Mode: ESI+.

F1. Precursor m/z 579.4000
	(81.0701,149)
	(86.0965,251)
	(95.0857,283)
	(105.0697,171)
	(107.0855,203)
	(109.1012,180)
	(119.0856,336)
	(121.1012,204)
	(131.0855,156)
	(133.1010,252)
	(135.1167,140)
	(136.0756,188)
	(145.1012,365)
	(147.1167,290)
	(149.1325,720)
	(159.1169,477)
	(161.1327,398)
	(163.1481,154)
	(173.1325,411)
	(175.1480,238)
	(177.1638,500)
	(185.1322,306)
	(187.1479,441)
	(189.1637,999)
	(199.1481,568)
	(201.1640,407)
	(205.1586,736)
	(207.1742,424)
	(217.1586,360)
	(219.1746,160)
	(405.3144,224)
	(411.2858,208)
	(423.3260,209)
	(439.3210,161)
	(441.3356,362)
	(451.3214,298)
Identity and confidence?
Ion formula probably C32H55N2O7+. Eluted at 3.3 min.
Peaks: 451.3214 C30H43O3+; 441.3356 C29H45O3+; 439.3210 C29H43O3+; 423.3260 C29H43O2+; 411.2858 C22H39N2O5+; 405.3144 C29H41O+; 219.1746 C15H23O+; 217.1586 C15H21O+; 207.1742 C14H23O+; 205.1586 C14H21O+; 201.1640 C15H21+; 199.1481 C15H19+; 189.1637 C14H21+; 187.1479 C14H19+; 185.1322 C14H17+; 177.1638 C13H21+; 175.1480 C13H19+; 173.1325 C13H17+; 163.1481 C12H19+; 161.1327 C12H17+; 159.1169 C12H15+; 149.1325 C11H17+; 147.1167 C11H15+; 145.1012 C11H13+; 136.0756 C8H10NO+; 135.1167 C10H15+; 133.1010 C10H13+; 131.0855 C10H11+; 121.1012 C9H13+; 119.0856 C9H11+; 109.1012 C8H13+; 107.0855 C8H11+; 105.0697 C8H9+; 95.0857 C7H11+; 86.0965 C5H12N+; 81.0701 C6H9+

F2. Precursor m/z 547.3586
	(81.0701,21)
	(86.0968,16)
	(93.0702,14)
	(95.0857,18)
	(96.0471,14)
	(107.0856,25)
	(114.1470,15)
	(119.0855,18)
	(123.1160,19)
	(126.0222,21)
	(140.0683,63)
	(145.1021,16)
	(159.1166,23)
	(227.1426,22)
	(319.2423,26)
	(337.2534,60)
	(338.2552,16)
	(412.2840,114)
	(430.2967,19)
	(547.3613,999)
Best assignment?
By mass alone: 159.1166 C12H15+, 145.1021 C11H13+, 123.1160 C9H15+, 119.0855 C9H11+, 107.0856 C8H11+, 95.0857 C7H11+, 93.0702 C7H9+, 86.0968 C5H12N+, 81.0701 C6H9+. No confident formula. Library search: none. Eluted at 3.4 min.

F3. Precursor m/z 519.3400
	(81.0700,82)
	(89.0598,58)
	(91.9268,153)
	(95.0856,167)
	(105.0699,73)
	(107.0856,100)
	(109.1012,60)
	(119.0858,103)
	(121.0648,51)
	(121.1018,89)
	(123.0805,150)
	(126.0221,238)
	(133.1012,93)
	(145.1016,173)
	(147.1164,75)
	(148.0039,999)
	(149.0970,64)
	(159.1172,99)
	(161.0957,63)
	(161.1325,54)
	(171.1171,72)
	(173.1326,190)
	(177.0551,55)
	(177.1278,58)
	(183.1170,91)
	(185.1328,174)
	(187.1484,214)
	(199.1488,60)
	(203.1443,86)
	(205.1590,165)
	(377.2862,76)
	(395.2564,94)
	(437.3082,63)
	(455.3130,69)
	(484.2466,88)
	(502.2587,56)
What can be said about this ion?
By mass alone: 173.1326 C13H17+, 171.1171 C13H15+, 161.1325 C12H17+, 159.1172 C12H15+, 149.0970 C10H13O+, 147.1164 C11H15+, 145.1016 C11H13+, 133.1012 C10H13+, 121.1018 C9H13+, 119.0858 C9H11+, 109.1012 C8H13+, 107.0856 C8H11+, 105.0699 C8H9+, 95.0856 C7H11+, 89.0598 C4H9O2+, 81.0700 C6H9+. No confident formula. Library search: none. Eluted at 3.4 min.

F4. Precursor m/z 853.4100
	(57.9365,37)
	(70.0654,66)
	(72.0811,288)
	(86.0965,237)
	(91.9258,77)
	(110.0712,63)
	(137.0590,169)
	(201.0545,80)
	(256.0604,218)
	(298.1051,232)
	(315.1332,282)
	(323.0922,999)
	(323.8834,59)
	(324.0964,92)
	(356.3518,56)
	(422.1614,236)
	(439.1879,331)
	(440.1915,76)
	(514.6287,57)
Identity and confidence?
By mass alone: 86.0965 C5H12N+, 72.0811 C4H10N+, 70.0654 C4H8N+. Possible markers: 86.0965 (leucine or isoleucine immonium). No confident formula. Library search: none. Eluted at 3.4 min.

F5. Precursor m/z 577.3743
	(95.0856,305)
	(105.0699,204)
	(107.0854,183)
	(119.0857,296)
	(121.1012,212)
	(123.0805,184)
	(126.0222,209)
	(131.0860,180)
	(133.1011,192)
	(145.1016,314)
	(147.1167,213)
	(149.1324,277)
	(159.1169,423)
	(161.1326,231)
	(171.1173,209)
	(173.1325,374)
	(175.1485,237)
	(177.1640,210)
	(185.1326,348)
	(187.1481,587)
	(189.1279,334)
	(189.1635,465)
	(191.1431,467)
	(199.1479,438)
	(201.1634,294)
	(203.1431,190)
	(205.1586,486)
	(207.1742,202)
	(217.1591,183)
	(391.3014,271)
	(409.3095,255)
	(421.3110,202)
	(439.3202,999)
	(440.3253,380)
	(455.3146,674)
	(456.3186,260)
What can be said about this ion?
By mass alone: 173.1325 C13H17+, 171.1173 C13H15+, 161.1326 C12H17+, 159.1169 C12H15+, 149.1324 C11H17+, 147.1167 C11H15+, 145.1016 C11H13+, 133.1011 C10H13+, 131.0860 C10H11+, 121.1012 C9H13+, 119.0857 C9H11+, 107.0854 C8H11+, 105.0699 C8H9+, 95.0856 C7H11+. No confident formula. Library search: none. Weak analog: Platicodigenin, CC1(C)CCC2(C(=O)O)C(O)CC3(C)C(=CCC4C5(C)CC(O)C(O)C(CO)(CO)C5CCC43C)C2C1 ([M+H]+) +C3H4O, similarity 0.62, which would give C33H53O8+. Eluted at 3.4 min.

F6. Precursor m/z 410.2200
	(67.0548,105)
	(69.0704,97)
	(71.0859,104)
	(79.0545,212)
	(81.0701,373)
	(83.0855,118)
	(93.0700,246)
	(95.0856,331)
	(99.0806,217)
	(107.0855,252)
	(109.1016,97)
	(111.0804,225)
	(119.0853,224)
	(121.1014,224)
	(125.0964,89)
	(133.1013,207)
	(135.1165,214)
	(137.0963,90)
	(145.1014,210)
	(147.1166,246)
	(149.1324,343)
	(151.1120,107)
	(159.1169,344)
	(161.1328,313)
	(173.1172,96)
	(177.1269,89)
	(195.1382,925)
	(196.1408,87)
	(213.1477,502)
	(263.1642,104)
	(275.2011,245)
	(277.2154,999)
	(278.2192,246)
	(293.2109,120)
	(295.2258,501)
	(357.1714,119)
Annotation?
By mass alone: 161.1328 C12H17+, 159.1169 C12H15+, 149.1324 C11H17+, 147.1166 C11H15+, 145.1014 C11H13+, 135.1165 C10H15+, 133.1013 C10H13+, 125.0964 C8H13O+, 121.1014 C9H13+, 119.0853 C9H11+, 109.1016 C8H13+, 107.0855 C8H11+, 95.0856 C7H11+, 93.0700 C7H9+, 83.0855 C6H11+, 81.0701 C6H9+, 79.0545 C6H7+, 71.0859 C5H11+, 69.0704 C5H9+, 67.0548 C5H7+. No confident formula. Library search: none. Eluted at 3.4 min.

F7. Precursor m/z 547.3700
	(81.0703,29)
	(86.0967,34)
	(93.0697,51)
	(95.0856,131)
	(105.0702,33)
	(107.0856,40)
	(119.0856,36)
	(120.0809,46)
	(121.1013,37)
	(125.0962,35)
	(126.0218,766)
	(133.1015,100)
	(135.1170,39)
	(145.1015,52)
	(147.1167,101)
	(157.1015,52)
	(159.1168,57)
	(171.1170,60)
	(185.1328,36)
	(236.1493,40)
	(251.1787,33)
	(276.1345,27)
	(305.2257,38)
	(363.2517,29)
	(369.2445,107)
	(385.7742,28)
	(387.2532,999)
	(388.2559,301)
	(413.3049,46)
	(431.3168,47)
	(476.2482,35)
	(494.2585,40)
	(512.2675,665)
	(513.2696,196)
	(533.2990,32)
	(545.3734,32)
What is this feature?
By mass alone: 171.1170 C13H15+, 159.1168 C12H15+, 157.1015 C12H13+, 147.1167 C11H15+, 145.1015 C11H13+, 133.1015 C10H13+, 95.0856 C7H11+, 93.0697 C7H9+. No confident formula. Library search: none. Eluted at 3.3 min.

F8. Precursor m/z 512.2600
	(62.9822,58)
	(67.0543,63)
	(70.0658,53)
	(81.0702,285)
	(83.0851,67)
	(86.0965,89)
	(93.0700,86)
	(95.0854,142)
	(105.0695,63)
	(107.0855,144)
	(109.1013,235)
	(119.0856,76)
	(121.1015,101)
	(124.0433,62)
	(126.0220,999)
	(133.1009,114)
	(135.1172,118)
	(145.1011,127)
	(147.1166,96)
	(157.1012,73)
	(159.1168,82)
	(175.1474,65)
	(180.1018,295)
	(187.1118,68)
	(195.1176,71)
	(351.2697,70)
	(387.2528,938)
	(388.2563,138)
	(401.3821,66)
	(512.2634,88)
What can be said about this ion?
By mass alone: 159.1168 C12H15+, 157.1012 C12H13+, 147.1166 C11H15+, 145.1011 C11H13+, 135.1172 C10H15+, 133.1009 C10H13+, 121.1015 C9H13+, 119.0856 C9H11+, 109.1013 C8H13+, 107.0855 C8H11+, 105.0695 C8H9+, 95.0854 C7H11+, 93.0700 C7H9+, 86.0965 C5H12N+, 83.0851 C6H11+, 81.0702 C6H9+, 70.0658 C4H8N+, 67.0543 C5H7+. No confident formula. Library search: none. Eluted at 3.4 min.

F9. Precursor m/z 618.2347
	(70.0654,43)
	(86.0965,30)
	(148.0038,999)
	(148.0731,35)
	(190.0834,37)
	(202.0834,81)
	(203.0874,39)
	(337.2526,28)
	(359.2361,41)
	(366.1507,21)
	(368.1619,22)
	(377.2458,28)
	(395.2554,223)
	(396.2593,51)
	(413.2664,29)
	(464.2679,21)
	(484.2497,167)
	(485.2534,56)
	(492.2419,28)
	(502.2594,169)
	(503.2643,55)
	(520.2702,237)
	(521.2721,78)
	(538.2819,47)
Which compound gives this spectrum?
[M+Na]+ of C26H45NO10S2; a weak lead is 3-Sulfocholyltaurine, CC(CCC(=O)NCCS(=O)(=O)O)C1CCC2C3C(O)CC4CC(OS(=O)(=O)O)CCC4(C)C3CC(O)C12C or something close to it. Eluted at 3.2 min.
Peaks: 538.2819 C26H45NNaO7S+ (loss of SO3); 520.2702 C26H43NNaO6S+ (loss of H2O4S); 202.0834 C10H13NNaO2+; 70.0654 C4H8N+
Candidates for C26H45NO10S2 [M+Na]+, with the chance of each: 14% 3-Sulfocholyltaurine, CC(CCC(=O)NCCS(=O)(=O)O)C1CCC2C3C(O)CC4CC(OS(=O)(=O)O)CCC4(C)C3CC(O)C12C; 9% CC(CCC(=O)NCCS(=O)(=O)O)C1CCC2C3C(OS(=O)(=O)O)CC4CC(O)CCC4(C)C3CC(O)C12C; 7% CC(CCC(=O)NCCS(=O)(=O)O)C1CCC2C3C(OS(=O)(=O)O)C(O)C4CC(O)CCC4(C)C3CCC12C; 70% something else

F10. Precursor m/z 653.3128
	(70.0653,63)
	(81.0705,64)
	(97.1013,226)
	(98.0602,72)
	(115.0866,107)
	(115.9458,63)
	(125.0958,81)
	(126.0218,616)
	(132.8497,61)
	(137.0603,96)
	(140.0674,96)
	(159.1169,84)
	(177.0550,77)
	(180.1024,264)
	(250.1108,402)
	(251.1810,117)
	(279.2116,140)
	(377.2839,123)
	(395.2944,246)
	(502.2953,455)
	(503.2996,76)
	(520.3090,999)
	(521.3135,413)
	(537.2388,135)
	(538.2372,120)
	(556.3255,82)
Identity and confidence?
By mass alone: 159.1169 C12H15+, 115.0866 C5H11N2O+, 97.1013 C7H13+, 81.0705 C6H9+, 70.0653 C4H8N+. No confident formula. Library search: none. Eluted at 3.4 min.

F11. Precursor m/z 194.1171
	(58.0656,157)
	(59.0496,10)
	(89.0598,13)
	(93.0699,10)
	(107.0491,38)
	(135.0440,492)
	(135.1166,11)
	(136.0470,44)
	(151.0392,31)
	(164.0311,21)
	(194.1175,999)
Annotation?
Likely formula C11H16NO2 ([M]+, ion C11H16NO2+). Eluted at 3.3 min.
Peaks: 194.1175 precursor; 135.0440 C8H7O2+ (loss of C3H9N); 107.0491 C7H7O+ (loss of C4H9NO); 58.0656 C3H8N+
Candidates for C11H16NO2 [M]+, with the chance of each: 56% (4-carboxyphenyl)methyl-trimethylazanium, C[N+](C)(C)Cc1ccc(C(=O)O)cc1; 6% (3-carboxyphenyl)methyl-trimethylazanium, C[N+](C)(C)Cc1cccc(C(=O)O)c1; 38% something else

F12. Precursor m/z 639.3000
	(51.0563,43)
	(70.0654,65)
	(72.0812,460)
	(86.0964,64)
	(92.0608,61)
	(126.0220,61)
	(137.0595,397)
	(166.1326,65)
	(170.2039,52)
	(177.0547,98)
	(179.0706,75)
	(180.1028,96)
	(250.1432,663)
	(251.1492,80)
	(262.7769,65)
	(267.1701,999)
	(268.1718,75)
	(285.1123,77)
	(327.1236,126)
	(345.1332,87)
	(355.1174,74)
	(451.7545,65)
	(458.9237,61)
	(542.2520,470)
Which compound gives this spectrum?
By mass alone: 86.0964 C5H12N+, 72.0812 C4H10N+, 70.0654 C4H8N+. No confident formula. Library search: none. Eluted at 3.4 min.

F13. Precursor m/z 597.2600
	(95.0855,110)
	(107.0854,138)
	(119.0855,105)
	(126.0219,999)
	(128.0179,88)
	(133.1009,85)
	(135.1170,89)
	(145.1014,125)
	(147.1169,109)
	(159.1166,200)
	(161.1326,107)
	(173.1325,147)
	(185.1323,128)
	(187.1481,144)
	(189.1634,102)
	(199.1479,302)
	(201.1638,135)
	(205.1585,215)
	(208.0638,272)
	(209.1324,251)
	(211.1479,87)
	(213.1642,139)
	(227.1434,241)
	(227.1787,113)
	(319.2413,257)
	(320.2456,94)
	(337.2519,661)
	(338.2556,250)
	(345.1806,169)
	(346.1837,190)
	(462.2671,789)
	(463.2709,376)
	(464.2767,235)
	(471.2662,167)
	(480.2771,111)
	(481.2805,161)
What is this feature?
[M+H]+ of C26H45NO10S2; a weak lead is 3-Sulfocholyltaurine, CC(CCC(=O)NCCS(=O)(=O)O)C1CCC2C3C(O)CC4CC(OS(=O)(=O)O)CCC4(C)C3CC(O)C12C or something close to it. Class: Steroids and steroid derivatives. The selected precursor is its M+1 isotope peak. Eluted at 3.3 min.

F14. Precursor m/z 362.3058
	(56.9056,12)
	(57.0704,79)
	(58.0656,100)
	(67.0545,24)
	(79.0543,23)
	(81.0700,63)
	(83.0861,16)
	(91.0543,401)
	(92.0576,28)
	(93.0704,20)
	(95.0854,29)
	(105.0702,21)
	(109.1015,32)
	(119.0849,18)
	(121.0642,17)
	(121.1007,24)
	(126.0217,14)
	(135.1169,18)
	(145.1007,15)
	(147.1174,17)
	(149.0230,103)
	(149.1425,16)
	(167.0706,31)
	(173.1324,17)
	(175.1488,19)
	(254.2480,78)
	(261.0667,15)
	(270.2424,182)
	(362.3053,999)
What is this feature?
[M]+ of C23H40NO2; a weak lead is C[N+](C)(CCCCCCCCCCCCCC(=O)O)Cc1ccccc1 or something close to it. Class: Benzene and substituted derivatives. Eluted at 3.4 min.
Peaks: 362.3053 precursor; 270.2424 C16H32NO2+ (loss of C7H8); 254.2480 C16H32NO+; 175.1488 C13H19+; 173.1324 C13H17+; 147.1174 C11H15+; 135.1169 C10H15+; 121.1007 C9H13+; 121.0642 C8H9O+; 119.0849 C9H11+; 109.1015 C8H13+; 105.0702 C8H9+; 95.0854 C7H11+; 93.0704 C7H9+; 91.0543 C7H7+; 81.0700 C6H9+; 79.0543 C6H7+; 67.0545 C5H7+; 58.0656 C3H8N+; 57.0704 C4H9+
Candidates for C23H40NO2 [M]+, with the chance of each: 44% C[N+](C)(CCCCCCCCCCCCCC(=O)O)Cc1ccccc1; 56% something else

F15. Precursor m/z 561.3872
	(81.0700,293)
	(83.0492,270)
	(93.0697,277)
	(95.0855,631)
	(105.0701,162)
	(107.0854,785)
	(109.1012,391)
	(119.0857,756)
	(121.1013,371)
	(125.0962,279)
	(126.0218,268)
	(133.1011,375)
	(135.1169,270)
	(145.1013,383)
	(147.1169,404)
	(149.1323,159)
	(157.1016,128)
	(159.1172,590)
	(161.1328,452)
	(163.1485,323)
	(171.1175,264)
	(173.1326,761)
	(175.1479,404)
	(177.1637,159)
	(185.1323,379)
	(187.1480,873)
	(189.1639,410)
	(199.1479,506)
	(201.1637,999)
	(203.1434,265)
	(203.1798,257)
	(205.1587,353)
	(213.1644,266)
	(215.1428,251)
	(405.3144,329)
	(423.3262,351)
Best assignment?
By mass alone: 173.1326 C13H17+, 171.1175 C13H15+, 163.1485 C12H19+, 161.1328 C12H17+, 159.1172 C12H15+, 157.1016 C12H13+, 149.1323 C11H17+, 147.1169 C11H15+, 145.1013 C11H13+, 135.1169 C10H15+, 133.1011 C10H13+, 121.1013 C9H13+, 119.0857 C9H11+, 109.1012 C8H13+, 107.0854 C8H11+, 105.0701 C8H9+, 95.0855 C7H11+, 93.0697 C7H9+, 81.0700 C6H9+. Candidate ion formulas, none certain: C32H53N2O6+ (100% of fragment height). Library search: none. Eluted at 3.4 min.

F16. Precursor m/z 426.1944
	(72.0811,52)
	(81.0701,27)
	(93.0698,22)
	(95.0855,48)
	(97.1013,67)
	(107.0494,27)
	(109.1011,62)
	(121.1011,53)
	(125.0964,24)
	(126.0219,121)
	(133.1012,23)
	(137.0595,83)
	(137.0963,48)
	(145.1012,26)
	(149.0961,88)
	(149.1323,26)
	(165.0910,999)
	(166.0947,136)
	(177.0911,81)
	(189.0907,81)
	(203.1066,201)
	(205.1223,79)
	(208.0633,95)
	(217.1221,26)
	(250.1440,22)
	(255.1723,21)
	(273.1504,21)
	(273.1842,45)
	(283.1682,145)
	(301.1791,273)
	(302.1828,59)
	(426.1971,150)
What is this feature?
Likely formula C21H31NO6S ([M+H]+, ion C21H32NO6S+). Eluted at 3.4 min.
Peaks: 426.1971 precursor; 301.1791 C19H25O3+; 283.1682 C19H23O2+; 273.1842 C18H25O2+; 208.0633 C7H14NO4S+; 205.1223 C13H17O2+; 203.1066 C13H15O2+; 189.0907 C12H13O2+; 177.0911 C11H13O2+; 165.0910 C10H13O2+; 149.0961 C10H13O+; 137.0963 C9H13O+; 137.0595 C8H9O2+; 126.0219 C2H8NO3S+; 121.1011 C9H13+; 109.1011 C8H13+; 97.1013 C7H13+; 95.0855 C7H11+; 72.0811 C4H10N+

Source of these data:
Organism or sample type: Mus musculus
MS platform: Q Exactive
Study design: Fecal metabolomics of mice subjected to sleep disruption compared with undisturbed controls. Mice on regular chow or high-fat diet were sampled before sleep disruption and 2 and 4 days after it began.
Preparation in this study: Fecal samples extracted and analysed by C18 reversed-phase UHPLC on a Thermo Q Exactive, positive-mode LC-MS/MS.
Sample: material: feces; method: C18 RP UHPLC, Q Exactive, positive mode; latitude and longitude as deposited: 42.06 N, 87.67 W; strain: C57BL/6N; treatment: control (no sleep disruption); medium: high-fat diet; time: before sleep disruption
Data set: ONR MouseStudy
Repository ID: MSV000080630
